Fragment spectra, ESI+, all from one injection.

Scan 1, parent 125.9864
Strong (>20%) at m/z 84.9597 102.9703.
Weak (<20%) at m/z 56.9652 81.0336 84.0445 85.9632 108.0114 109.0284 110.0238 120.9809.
Probably not a sample metabolite as such: calcium adduct ion, CaC3H4NO2+. Estimated probability 0.65. Eluted at 1.2 min.

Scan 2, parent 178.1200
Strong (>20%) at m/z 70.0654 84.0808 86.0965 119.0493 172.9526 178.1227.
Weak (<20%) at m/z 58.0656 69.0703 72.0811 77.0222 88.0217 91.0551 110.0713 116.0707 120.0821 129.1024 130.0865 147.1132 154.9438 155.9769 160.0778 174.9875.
Ion C11H16NO+, likely [M+H]+ of C11H15NO; structure open. Estimated probability 0.87. Eluted at 1.2 min.
Peak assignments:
m/z 178.1227 C11H16NO+ (precursor)
m/z 120.0821 C8H10N+ (C3H6O lost)
m/z 119.0493 C8H7O+ (C3H9N lost)
m/z 91.0551 C7H7+ (C4H9NO lost)
m/z 86.0965 C5H12N+ (C6H4O lost)
m/z 84.0808 C5H10N+ (C6H6O lost)
m/z 72.0811 C4H10N+
m/z 70.0654 C4H8N+
m/z 69.0703 C5H9+
m/z 58.0656 C3H8N+

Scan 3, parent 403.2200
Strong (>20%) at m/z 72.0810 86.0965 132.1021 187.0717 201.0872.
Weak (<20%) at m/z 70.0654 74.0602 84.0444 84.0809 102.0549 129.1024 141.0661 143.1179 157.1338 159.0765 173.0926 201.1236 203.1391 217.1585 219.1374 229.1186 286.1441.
Ion C17H31N4O7+, likely [M+H]+ of C17H30N4O7; structure open. This scan alone may not settle the call. Estimated probability 0.87. Eluted at 1.2 min.
Peak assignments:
m/z 229.1186 C10H17N2O4+
m/z 219.1374 C14H19O2+
m/z 217.1585 C15H21O+
m/z 203.1391 C9H19N2O3+
m/z 201.1236 C9H17N2O3+
m/z 201.0872 C8H13N2O4+
m/z 187.0717 C7H11N2O4+
m/z 173.0926 C7H13N2O3+
m/z 159.0765 C6H11N2O3+
m/z 157.1338 C8H17N2O+
m/z 143.1179 C7H15N2O+
m/z 141.0661 C6H9N2O2+
m/z 132.1021 C6H14NO2+
m/z 129.1024 C6H13N2O+
m/z 102.0549 C4H8NO2+
m/z 86.0965 C5H12N+
m/z 84.0809 C5H10N+
m/z 84.0444 C4H6NO+
m/z 74.0602 C3H8NO+
m/z 72.0810 C4H10N+
m/z 70.0654 C4H8N+

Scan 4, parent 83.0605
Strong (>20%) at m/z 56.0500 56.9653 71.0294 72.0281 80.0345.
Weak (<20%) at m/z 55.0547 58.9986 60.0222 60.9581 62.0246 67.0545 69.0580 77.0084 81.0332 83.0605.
Tentative composition C4H7N2+. This scan alone may not settle the call. Much of the strong signal is not assigned to this ion. Eluted at 1.2 min.

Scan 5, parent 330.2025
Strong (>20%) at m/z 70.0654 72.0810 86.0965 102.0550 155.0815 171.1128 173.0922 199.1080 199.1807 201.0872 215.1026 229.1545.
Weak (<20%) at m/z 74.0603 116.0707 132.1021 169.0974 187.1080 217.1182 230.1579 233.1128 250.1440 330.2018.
Ion C15H28N3O5+, likely [M+H]+ of C15H27N3O5; structure open. Estimated probability 0.86. Eluted at 1.2 min.
Peak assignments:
m/z 330.2018 C15H28N3O5+ (precursor)
m/z 250.1440 C14H20NO3+ (CH8N2O2 lost)
m/z 233.1128 C9H17N2O5+ (C6H11N lost)
m/z 229.1545 C11H21N2O3+
m/z 217.1182 C9H17N2O4+
m/z 215.1026 C9H15N2O4+
m/z 201.0872 C8H13N2O4+
m/z 199.1807 C11H23N2O+
m/z 199.1080 C9H15N2O3+
m/z 187.1080 C8H15N2O3+
m/z 173.0922 C7H13N2O3+
m/z 171.1128 C8H15N2O2+
m/z 169.0974 C8H13N2O2+
m/z 155.0815 C7H11N2O2+
m/z 132.1021 C6H14NO2+
m/z 116.0707 C5H10NO2+
m/z 102.0550 C4H8NO2+
m/z 86.0965 C5H12N+
m/z 74.0603 C3H8NO+
m/z 72.0810 C4H10N+
m/z 70.0654 C4H8N+

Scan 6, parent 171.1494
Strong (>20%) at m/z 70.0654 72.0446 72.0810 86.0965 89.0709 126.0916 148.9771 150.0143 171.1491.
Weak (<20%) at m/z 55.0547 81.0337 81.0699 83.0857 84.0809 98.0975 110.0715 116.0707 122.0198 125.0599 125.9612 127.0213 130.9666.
Tentative composition C9H19N2O+. Estimated probability 0.52. Eluted at 1.3 min.
Peak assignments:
m/z 171.1491 C9H19N2O+ (precursor)
m/z 126.0916 C7H12NO+ (C2H7N lost)
m/z 98.0975 C6H12N+ (C3H7NO lost)
m/z 89.0709 C3H9N2O+ (C6H10 lost)
m/z 86.0965 C5H12N+ (C4H7NO lost)
m/z 84.0809 C5H10N+ (C4H9NO lost)
m/z 83.0857 C6H11+ (C3H8N2O lost)
m/z 81.0699 C6H9+ (C3H10N2O lost)
m/z 81.0337 C5H5O+ (C4H14N2 lost)
m/z 72.0810 C4H10N+ (C5H9NO lost)
m/z 72.0446 C3H6NO+ (C6H13N lost)
m/z 70.0654 C4H8N+
m/z 55.0547 C4H7+

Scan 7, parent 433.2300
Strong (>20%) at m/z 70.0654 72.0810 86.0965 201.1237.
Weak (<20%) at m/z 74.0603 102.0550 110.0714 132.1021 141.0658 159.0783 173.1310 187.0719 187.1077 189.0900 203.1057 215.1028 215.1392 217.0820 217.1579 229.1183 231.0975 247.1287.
Ion C18H33N4O8+, likely [M+H]+ of C18H32N4O8; structure open. Estimated probability 0.89. Eluted at 1.3 min.
Peak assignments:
m/z 247.1287 C10H19N2O5+
m/z 231.0975 C9H15N2O5+
m/z 229.1183 C10H17N2O4+
m/z 217.1579 C15H21O+
m/z 217.0820 C8H13N2O5+
m/z 215.1392 C10H19N2O3+
m/z 215.1028 C9H15N2O4+
m/z 203.1057 C13H15O2+
m/z 201.1237 C9H17N2O3+
m/z 187.1077 C8H15N2O3+
m/z 187.0719 C7H11N2O4+
m/z 159.0783 C9H9N3+•
m/z 141.0658 C6H9N2O2+
m/z 132.1021 C6H14NO2+
m/z 110.0714 C5H8N3+
m/z 102.0550 C4H8NO2+
m/z 86.0965 C5H12N+
m/z 74.0603 C3H8NO+
m/z 72.0810 C4H10N+
m/z 70.0654 C4H8N+

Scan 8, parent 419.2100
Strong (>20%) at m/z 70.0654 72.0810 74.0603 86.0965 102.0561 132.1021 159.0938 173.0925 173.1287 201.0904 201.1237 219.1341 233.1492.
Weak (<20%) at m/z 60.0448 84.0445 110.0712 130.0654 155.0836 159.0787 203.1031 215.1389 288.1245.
Tentative composition C17H31N4O8+. This scan alone may not settle the call. Estimated probability 0.59. Eluted at 1.4 min.
Peak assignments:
m/z 288.1245 C16H18NO4+
m/z 233.1492 C10H21N2O4+
m/z 219.1341 C9H19N2O4+
m/z 215.1389 C10H19N2O3+
m/z 203.1031 C8H15N2O4+
m/z 201.1237 C9H17N2O3+
m/z 201.0904 C13H13O2+
m/z 173.1287 C8H17N2O2+
m/z 173.0925 C7H13N2O3+
m/z 159.0787 C9H9N3+•
m/z 132.1021 C6H14NO2+
m/z 130.0654 C9H8N+
m/z 110.0712 C5H8N3+
m/z 102.0561 C4H8NO2+
m/z 86.0965 C5H12N+
m/z 84.0445 C4H6NO+
m/z 74.0603 C3H8NO+
m/z 72.0810 C4H10N+
m/z 70.0654 C4H8N+
m/z 60.0448 C2H6NO+

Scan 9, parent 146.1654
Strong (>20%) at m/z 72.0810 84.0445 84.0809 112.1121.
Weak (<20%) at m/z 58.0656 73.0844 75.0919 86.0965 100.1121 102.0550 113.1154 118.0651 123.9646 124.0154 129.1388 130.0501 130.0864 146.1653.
Best structure, with high confidence: spermidine, NCCCCNCCCN (C7H19N3, [M+H]+). Eluted at 1.4 min.

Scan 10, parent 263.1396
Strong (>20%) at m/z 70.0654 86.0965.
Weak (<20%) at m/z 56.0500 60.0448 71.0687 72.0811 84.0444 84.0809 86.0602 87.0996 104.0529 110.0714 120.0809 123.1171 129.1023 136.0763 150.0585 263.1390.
Tentatively Prolylyphenylalanine, O=C(O)C(Cc1ccccc1)NC(=O)C1CCCN1 or a related isomer (C14H18N2O3, [M+H]+). Estimated probability 0.68. Eluted at 1.4 min.
Peak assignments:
m/z 263.1390 C14H19N2O3+ (precursor)
m/z 120.0809 C8H10N+
m/z 86.0965 C5H12N+
m/z 72.0811 C4H10N+
m/z 70.0654 C4H8N+
m/z 60.0448 C2H6NO+
Ranked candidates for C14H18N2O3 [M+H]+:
Prolylyphenylalanine, O=C(O)C(Cc1ccccc1)NC(=O)C1CCCN1, p=0.68
something else, p=0.32

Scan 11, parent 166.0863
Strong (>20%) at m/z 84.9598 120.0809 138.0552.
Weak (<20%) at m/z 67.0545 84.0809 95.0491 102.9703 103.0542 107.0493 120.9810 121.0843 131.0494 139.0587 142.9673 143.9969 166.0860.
Likely Phenylalanine, NC(Cc1ccccc1)C(=O)O (C9H11NO2, [M+H]+). Estimated probability 0.71. Eluted at 1.4 min.
Peak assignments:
m/z 166.0860 C9H12NO2+ (precursor)
m/z 138.0552 C7H8NO2+ (C2H4 lost)
m/z 120.0809 C8H10N+ phenylalanine immonium
m/z 95.0491 C6H7O+ (C3H5NO lost)
m/z 67.0545 C5H7+ (C4H5NO2 lost)
Ranked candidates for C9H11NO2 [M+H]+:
Phenylalanine, NC(Cc1ccccc1)C(=O)O, p=0.71
2-amino-2-cyclohepta-2,4,6-trien-1-ylacetic acid, NC(C(=O)O)C1C=CC=CC=C1, p=0.04
something else, p=0.25

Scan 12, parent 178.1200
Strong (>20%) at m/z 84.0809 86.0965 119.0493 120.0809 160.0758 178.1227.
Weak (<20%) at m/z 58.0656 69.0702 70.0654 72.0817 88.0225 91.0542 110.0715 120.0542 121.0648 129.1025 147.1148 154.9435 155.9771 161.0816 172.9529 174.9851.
Ion C11H16NO+, likely [M+H]+ of C11H15NO; structure open. Estimated probability 0.85. Eluted at 1.4 min.
Peak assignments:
m/z 178.1227 C11H16NO+ (precursor)
m/z 121.0648 C8H9O+ (C3H7N lost)
m/z 120.0809 C8H10N+ (C3H6O lost)
m/z 119.0493 C8H7O+ (C3H9N lost)
m/z 91.0542 C7H7+ (C4H9NO lost)
m/z 86.0965 C5H12N+ (C6H4O lost)
m/z 84.0809 C5H10N+ (C6H6O lost)
m/z 72.0817 C4H10N+
m/z 70.0654 C4H8N+
m/z 69.0702 C5H9+
m/z 58.0656 C3H8N+

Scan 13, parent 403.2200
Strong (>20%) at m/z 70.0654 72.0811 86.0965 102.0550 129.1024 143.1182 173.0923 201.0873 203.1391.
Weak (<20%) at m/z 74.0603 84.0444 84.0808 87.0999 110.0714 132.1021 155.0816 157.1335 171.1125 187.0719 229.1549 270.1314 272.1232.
Ion C17H31N4O7+, likely [M+H]+ of C17H30N4O7; structure open. Estimated probability 0.89. Eluted at 1.4 min.
Peak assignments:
m/z 272.1232 C11H18N3O5+
m/z 270.1314 C8H20N3O7+
m/z 229.1549 C11H21N2O3+
m/z 203.1391 C9H19N2O3+
m/z 201.0873 C8H13N2O4+
m/z 187.0719 C7H11N2O4+
m/z 173.0923 C7H13N2O3+
m/z 171.1125 C8H15N2O2+
m/z 157.1335 C8H17N2O+
m/z 155.0816 C7H11N2O2+
m/z 143.1182 C7H15N2O+
m/z 132.1021 C6H14NO2+
m/z 129.1024 C6H13N2O+
m/z 110.0714 C5H8N3+
m/z 102.0550 C4H8NO2+
m/z 86.0965 C5H12N+
m/z 84.0808 C5H10N+
m/z 84.0444 C4H6NO+
m/z 74.0603 C3H8NO+
m/z 72.0811 C4H10N+
m/z 70.0654 C4H8N+

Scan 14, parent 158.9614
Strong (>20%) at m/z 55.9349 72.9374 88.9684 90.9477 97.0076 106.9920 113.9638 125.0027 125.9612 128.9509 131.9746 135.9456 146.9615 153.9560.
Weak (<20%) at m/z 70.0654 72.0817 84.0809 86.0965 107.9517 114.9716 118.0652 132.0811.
Reads as inorganic or metal-containing ion. Estimated probability 0.80. Eluted at 1.4 min.

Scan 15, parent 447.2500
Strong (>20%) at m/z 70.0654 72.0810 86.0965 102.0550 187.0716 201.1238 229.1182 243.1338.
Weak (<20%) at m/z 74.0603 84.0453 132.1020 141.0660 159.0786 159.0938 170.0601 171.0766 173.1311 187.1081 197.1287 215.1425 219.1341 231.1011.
Small ions: 102.0550 C4H8NO2+, 86.0965 C5H12N+, 84.0453 C4H6NO+, 74.0603 C3H8NO+, 72.0810 C4H10N+, 70.0654 C4H8N+. Formula: undetermined. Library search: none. Eluted at 1.4 min.

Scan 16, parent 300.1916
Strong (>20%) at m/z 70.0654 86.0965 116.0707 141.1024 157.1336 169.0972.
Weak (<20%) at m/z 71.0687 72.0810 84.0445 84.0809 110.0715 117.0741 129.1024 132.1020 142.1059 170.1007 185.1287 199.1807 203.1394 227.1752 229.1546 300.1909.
Tentatively Ala-Pro-Ile, CCC(C)C(NC(=O)C1CCCN1C(=O)C(C)N)C(=O)O or a related isomer (C14H25N3O4, [M+H]+). Class: Carboxylic acids and derivatives. Estimated probability 0.51. Eluted at 1.4 min.
Peak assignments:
m/z 300.1909 C14H26N3O4+ (precursor)
m/z 229.1546 C11H21N2O3+ (C3H5NO lost)
m/z 203.1394 C9H19N2O3+ (C5H7NO lost)
m/z 199.1807 C11H23N2O+
m/z 185.1287 C9H17N2O2+
m/z 169.0972 C8H13N2O2+
m/z 157.1336 C8H17N2O+
m/z 141.1024 C7H13N2O+
m/z 132.1020 C6H14NO2+
m/z 129.1024 C6H13N2O+
m/z 116.0707 C5H10NO2+
m/z 86.0965 C5H12N+
m/z 84.0809 C5H10N+
m/z 84.0445 C4H6NO+
m/z 72.0810 C4H10N+
m/z 70.0654 C4H8N+
Ranked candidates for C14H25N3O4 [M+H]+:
Ala-Pro-Ile, CCC(C)C(NC(=O)C1CCCN1C(=O)C(C)N)C(=O)O, p=0.10
Ala-Pro-Leu, CC(C)CC(NC(=O)C1CCCN1C(=O)C(C)N)C(=O)O, p=0.05
something else, p=0.85

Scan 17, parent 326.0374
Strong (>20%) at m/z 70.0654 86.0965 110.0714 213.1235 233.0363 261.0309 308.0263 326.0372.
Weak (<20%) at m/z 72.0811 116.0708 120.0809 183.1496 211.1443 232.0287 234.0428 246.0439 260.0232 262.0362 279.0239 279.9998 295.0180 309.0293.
Likely Urothion, CSc1c(C(O)CO)sc2nc3nc(N)[nH]c(=O)c3nc12 (C11H11N5O3S2, [M+H]+). Estimated probability 0.76. Eluted at 1.4 min.
Peak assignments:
m/z 326.0372 C11H12N5O3S2+ (precursor)
m/z 308.0263 C11H10N5O2S2+ (H2O lost)
m/z 295.0180 C10H9N5O2S2+•
m/z 279.0239 C10H9N5OS2+•
m/z 261.0309 C10H7N5O2S+•
m/z 260.0232 C10H6N5O2S+ (CH6OS lost)
m/z 246.0439 C10H8N5OS+ (CH4O2S lost)
m/z 234.0428 C9H8N5OS+ (C2H4O2S lost)
m/z 232.0287 C9H6N5OS+ (C2H6O2S lost)
m/z 120.0809 C8H10N+
m/z 110.0714 C5H8N3+
m/z 70.0654 C4H8N+
Ranked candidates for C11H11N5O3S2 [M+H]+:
Urothion, CSc1c(C(O)CO)sc2nc3nc(N)[nH]c(=O)c3nc12, p=0.76
something else, p=0.24

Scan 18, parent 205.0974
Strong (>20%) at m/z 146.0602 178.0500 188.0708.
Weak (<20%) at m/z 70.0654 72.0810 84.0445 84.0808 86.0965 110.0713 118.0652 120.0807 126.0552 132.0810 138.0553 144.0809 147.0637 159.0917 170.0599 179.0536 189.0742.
Likely Tryptophan, NC(Cc1c[nH]c2ccccc12)C(=O)O (C11H12N2O2, [M+H]+). Estimated probability 0.88. Eluted at 1.4 min.
Peak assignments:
m/z 188.0708 C11H10NO2+ (NH3 lost)
m/z 170.0599 C11H8NO+ (H2O + NH3 lost)
m/z 159.0917 C10H11N2+ tryptophan immonium
m/z 146.0602 C9H8NO+ (C2H5NO lost)
m/z 144.0809 C10H10N+ (CH3NO2 lost)
m/z 132.0810 C9H10N+ (piece *Cc1c[nH]c2ccccc12)
m/z 118.0652 C8H8N+ (piece *c1c[nH]c2ccccc12)
Ranked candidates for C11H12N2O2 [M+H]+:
Tryptophan, NC(Cc1c[nH]c2ccccc12)C(=O)O, p=0.88
something else, p=0.12

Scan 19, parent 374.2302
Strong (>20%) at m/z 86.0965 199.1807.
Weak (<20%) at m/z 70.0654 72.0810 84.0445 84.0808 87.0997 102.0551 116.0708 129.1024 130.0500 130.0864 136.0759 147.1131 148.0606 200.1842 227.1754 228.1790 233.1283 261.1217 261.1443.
Tentatively Ile-Ile-Glu, CCC(C)C(N)C(=O)NC(C(=O)NC(CCC(=O)O)C(=O)O)C(C)CC or a related isomer (C17H31N3O6, [M+H]+). Estimated probability 0.51. Eluted at 1.4 min.
Peak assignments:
m/z 261.1443 C11H21N2O5+
m/z 227.1754 C12H23N2O2+
m/z 199.1807 C11H23N2O+
m/z 148.0606 C5H10NO4+
m/z 136.0759 C8H10NO+
m/z 129.1024 C6H13N2O+
m/z 116.0708 C5H10NO2+
m/z 86.0965 C5H12N+
m/z 72.0810 C4H10N+
m/z 70.0654 C4H8N+
Ranked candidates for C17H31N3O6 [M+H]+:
Ile-Ile-Glu, CCC(C)C(N)C(=O)NC(C(=O)NC(CCC(=O)O)C(=O)O)C(C)CC, p=0.16
Leu-Leu-Glu, CC(C)CC(N)C(=O)NC(CC(C)C)C(=O)NC(CCC(=O)O)C(=O)O, p=0.10
Ile-Leu-Glu, CCC(C)C(N)C(=O)NC(CC(C)C)C(=O)NC(CCC(=O)O)C(=O)O, p=0.07
Leu-Ile-Glu, CCC(C)C(NC(=O)C(N)CC(C)C)C(=O)NC(CCC(=O)O)C(=O)O, p=0.05
something else, p=0.62

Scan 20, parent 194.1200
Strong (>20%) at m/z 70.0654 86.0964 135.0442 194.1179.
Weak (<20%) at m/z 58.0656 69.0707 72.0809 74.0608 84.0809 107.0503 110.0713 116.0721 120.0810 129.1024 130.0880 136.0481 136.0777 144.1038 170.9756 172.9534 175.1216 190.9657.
Small ions: 107.0503 C7H7O+, 86.0964 C5H12N+, 74.0608 C3H8NO+, 72.0809 C4H10N+, 69.0707 C5H9+, 58.0656 C3H8N+. Formula: undetermined. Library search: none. Eluted at 1.5 min.

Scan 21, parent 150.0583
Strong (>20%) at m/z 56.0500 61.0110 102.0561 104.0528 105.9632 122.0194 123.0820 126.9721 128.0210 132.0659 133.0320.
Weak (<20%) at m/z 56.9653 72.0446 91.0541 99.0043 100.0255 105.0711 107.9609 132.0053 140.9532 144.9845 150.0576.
Likely Methionine, CSCCC(N)C(=O)O (C5H11NO2S, [M+H]+). Eluted at 1.5 min.

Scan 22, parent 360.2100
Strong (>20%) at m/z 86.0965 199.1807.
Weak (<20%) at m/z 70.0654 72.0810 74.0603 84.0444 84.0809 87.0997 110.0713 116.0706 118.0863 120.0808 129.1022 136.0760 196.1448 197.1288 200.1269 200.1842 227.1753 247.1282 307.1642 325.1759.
Tentatively Leu-Leu-Asp, CC(C)CC(N)C(=O)NC(CC(C)C)C(=O)NC(CC(=O)O)C(=O)O or a related isomer (C16H29N3O6, [M+H]+). Estimated probability 0.51. Eluted at 1.5 min.
Peak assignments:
m/z 247.1282 C10H19N2O5+
m/z 227.1753 C12H23N2O2+
m/z 200.1269 C10H18NO3+
m/z 199.1807 C11H23N2O+
m/z 129.1022 C6H13N2O+
m/z 118.0863 C5H12NO2+
m/z 86.0965 C5H12N+
m/z 84.0809 C5H10N+
m/z 72.0810 C4H10N+
m/z 70.0654 C4H8N+
Ranked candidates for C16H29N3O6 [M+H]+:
Leu-Leu-Asp, CC(C)CC(N)C(=O)NC(CC(C)C)C(=O)NC(CC(=O)O)C(=O)O, p=0.30
Leu-Ile-Asp, CCC(C)C(NC(=O)C(N)CC(C)C)C(=O)NC(CC(=O)O)C(=O)O, p=0.07
Ile-Leu-Asp, CCC(C)C(N)C(=O)NC(CC(C)C)C(=O)NC(CC(=O)O)C(=O)O, p=0.05
Ile-Ile-Asp, CCC(C)C(N)C(=O)NC(C(=O)NC(CC(=O)O)C(=O)O)C(C)CC, p=0.05
something else, p=0.53

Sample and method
Organism or sample type: Mus musculus
Instrument: Q Exactive
Sample: material: feces; genotype: Ldlr knockout; health: healthy; time: age 11 weeks; method: RPLC positive mode Q Exactive; treatment: air (control); medium: high-fat diet
Dataset: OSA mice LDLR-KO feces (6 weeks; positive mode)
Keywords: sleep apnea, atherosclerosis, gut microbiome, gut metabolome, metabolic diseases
